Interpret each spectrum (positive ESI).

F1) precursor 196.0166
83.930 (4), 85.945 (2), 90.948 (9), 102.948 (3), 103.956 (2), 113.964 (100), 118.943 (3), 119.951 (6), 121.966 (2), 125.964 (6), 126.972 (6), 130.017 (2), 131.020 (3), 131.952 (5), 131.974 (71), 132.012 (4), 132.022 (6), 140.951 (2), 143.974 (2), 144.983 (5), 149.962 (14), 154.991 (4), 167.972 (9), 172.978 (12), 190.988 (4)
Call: Likely inorganic or metal-containing ion. (p = 0.80). Eluted at 33 s.

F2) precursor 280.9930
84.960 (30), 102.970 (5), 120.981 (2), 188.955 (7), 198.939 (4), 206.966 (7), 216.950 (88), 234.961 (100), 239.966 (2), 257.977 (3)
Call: Likely inorganic or metal-containing ion. (p = 0.80). Eluted at 35 s.

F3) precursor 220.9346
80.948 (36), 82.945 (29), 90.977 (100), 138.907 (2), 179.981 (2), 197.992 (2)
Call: Likely inorganic or metal-containing ion. A better scan would help confirm this. (p = 0.78). Eluted at 37 s.

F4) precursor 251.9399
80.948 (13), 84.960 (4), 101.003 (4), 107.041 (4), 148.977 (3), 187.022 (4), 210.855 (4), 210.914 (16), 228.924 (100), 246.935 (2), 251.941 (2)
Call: Likely inorganic or metal-containing ion. (p = 0.80). Eluted at 42 s.

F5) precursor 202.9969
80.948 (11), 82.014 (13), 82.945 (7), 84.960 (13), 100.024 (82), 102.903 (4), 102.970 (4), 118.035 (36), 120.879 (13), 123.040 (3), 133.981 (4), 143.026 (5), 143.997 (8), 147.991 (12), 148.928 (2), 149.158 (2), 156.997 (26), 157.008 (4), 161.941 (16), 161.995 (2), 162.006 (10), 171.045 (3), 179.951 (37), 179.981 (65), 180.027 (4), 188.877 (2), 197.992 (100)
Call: Reads as magnesium adduct ion (MgC4H7N2O4S+). (p = 0.50). Eluted at 43 s.

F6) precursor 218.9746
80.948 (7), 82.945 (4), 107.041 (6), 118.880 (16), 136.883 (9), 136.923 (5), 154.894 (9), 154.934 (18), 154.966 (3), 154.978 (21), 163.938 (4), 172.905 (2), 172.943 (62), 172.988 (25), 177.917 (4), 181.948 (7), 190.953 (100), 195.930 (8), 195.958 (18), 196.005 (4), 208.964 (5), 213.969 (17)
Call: Likely inorganic or metal-containing ion. (p = 0.80). Eluted at 43 s.

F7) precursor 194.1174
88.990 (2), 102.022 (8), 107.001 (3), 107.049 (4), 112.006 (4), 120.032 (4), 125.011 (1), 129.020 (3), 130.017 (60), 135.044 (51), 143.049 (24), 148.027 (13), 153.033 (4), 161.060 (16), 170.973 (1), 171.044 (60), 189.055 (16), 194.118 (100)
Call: Ion formula C11H16NO2+; adduct and structure open. A better scan would help confirm this. Some main peaks are unassigned, so the spectrum may be mixed. Eluted at 44 s.

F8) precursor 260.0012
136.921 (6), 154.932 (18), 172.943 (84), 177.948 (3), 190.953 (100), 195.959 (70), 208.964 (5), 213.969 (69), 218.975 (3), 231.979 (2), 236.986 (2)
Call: Likely inorganic or metal-containing ion. (p = 0.80). Eluted at 46 s.

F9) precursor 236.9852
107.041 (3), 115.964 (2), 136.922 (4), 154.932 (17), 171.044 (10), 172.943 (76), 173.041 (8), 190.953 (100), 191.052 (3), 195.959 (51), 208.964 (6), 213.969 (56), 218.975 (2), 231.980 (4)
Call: Likely inorganic or metal-containing ion. (p = 0.80). Eluted at 46 s.

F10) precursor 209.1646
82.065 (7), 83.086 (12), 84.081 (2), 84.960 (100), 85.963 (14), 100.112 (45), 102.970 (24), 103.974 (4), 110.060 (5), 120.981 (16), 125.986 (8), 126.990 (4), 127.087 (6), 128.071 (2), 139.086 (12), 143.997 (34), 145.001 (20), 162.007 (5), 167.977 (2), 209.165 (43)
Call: Tentative composition C12H21N2O+. A better scan would help confirm this. Some main peaks are unassigned, so the spectrum may be mixed. Eluted at 176 s.

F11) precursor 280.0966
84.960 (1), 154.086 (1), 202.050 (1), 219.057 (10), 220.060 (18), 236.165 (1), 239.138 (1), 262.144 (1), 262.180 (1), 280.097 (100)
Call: Reads as calcium adduct ion (CaC11H18N3O3+). (p = 0.67). Eluted at 213 s.

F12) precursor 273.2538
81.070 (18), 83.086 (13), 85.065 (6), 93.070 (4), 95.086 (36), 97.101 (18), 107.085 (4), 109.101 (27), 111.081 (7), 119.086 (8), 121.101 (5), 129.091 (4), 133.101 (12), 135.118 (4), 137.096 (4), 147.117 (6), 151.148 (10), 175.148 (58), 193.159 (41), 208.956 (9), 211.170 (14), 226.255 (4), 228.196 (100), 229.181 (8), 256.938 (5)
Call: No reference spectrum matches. Ranked ion formulas (unconfirmed): C15H33N2O2+ (61% of fragment height). Losses from the precursor: C2H7N to 228.196. Low-mass fragments fit 151.148 C11H19+, 109.101 C8H13+, 97.101 C7H13+, 95.086 C7H11+, 85.065 C5H9O+, 83.086 C6H11+, 81.070 C6H9+. Eluted at 493 s.

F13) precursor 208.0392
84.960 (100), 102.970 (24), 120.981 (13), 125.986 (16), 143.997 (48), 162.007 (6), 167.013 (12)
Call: Reads as calcium adduct ion (CaC7H10N3O2+). (p = 0.80). Eluted at 589 s.

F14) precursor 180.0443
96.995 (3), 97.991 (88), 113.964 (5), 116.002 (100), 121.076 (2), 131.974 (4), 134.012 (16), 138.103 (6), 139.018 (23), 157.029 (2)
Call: Reads as calcium adduct ion (CaC6H10N3O+). (p = 0.79). Eluted at 589 s.

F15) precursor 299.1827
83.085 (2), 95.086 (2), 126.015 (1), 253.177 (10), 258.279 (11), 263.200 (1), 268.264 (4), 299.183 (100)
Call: Tentative composition C14H28NaO5+. Another ion of the same compound would help confirm this. Eluted at 591 s.

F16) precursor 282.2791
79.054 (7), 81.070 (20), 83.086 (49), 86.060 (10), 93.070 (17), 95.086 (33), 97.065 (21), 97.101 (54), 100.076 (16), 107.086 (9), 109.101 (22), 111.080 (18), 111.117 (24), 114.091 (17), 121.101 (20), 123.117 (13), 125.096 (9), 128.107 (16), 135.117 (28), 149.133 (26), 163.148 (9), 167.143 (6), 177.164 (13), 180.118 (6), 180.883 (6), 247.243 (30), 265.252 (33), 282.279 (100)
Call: Tentatively the lipid FA 18:1 amide (C18H35NO, [M+H]+). (p = 0.52). Eluted at 617 s.
Peaks:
79.054: C6H7+
81.070: C6H9+
83.086: C6H11+
86.060: C4H8NO+
93.070: C7H9+
95.086: C7H11+
97.065: C6H9O+
97.101: C7H13+
100.076: C5H10NO+
107.086: C8H11+
109.101: C8H13+
111.080: C7H11O+
111.117: C8H15+
114.091: C6H12NO+
121.101: C9H13+
123.117: C9H15+
125.096: C8H13O+
128.107: C7H14NO+
135.117: C10H15+
149.133: C11H17+
167.143: C11H19O+
265.252: C18H33O+
282.279: C18H36NO+ (precursor)

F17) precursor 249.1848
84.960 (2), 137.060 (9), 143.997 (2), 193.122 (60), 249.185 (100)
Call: Likely 3',5'-Bis(tert-butyl)-4'-hydroxyacetophenone, CC(=O)c1cc(C(C)(C)C)c(O)c(C(C)(C)C)c1 (C16H24O2, [M+H]+). (p = 0.79). Eluted at 620 s.
Peaks:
137.060: C8H9O2+
193.122: C12H17O2+ (piece *c1cc(C(C)=O)cc(C(C)(C)C)c1O)
249.185: C16H25O2+ (precursor)
Structure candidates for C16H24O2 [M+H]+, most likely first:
3',5'-Bis(tert-butyl)-4'-hydroxyacetophenone, CC(=O)c1cc(C(C)(C)C)c(O)c(C(C)(C)C)c1 79%
1-(3,5-dibutyl-4-hydroxyphenyl)ethanone, CCCCc1cc(C(C)=O)cc(CCCC)c1O 5%
not listed 16%

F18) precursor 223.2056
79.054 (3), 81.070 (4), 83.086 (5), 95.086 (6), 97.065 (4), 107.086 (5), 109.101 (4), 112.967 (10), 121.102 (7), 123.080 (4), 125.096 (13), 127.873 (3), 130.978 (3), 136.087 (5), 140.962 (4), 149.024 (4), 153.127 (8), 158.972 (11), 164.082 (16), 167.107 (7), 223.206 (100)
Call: Ion C15H27O+, likely [M+H]+ of C15H26O; structure open. (p = 0.92). Eluted at 655 s.
Peaks:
79.054: C6H7+
81.070: C6H9+
83.086: C6H11+
95.086: C7H11+
97.065: C6H9O+
107.086: C8H11+
109.101: C8H13+
121.102: C9H13+
123.080: C8H11O+
125.096: C8H13O+
153.127: C10H17O+
223.206: C15H27O+ (precursor)
Structure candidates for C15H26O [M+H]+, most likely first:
3-heptyl-5,5-dimethylcyclohex-2-en-1-one, CCCCCCCC1=CC(=O)CC(C)(C)C1 18%
not listed 82%

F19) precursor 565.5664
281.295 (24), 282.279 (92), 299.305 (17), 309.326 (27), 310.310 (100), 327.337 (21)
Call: [M+H]+ of C36H72N2O2; probably N-[2-(hexadecanoylamino)ethyl]octadecanamide, CCCCCCCCCCCCCCCCCC(=O)NCCNC(=O)CCCCCCCCCCCCCCC or a near isomer. Likely class: Fatty Acyls. (p = 0.73). Eluted at 659 s.
Peaks:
281.295: C18H37N2+
282.279: C18H36NO+
299.305: C18H39N2O+
309.326: C20H41N2+
310.310: C20H40NO+
327.337: C20H43N2O+
Structure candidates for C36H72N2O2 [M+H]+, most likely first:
N-[2-(hexadecanoylamino)ethyl]octadecanamide, CCCCCCCCCCCCCCCCCC(=O)NCCNC(=O)CCCCCCCCCCCCCCC 73%
not listed 27%

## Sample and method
Source given for the study: environmental samples
Acquired on: Q Exactive
Sample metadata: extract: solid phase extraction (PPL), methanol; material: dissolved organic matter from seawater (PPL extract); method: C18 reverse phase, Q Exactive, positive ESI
Project: Lab ETNP 2017 and 2018
MassIVE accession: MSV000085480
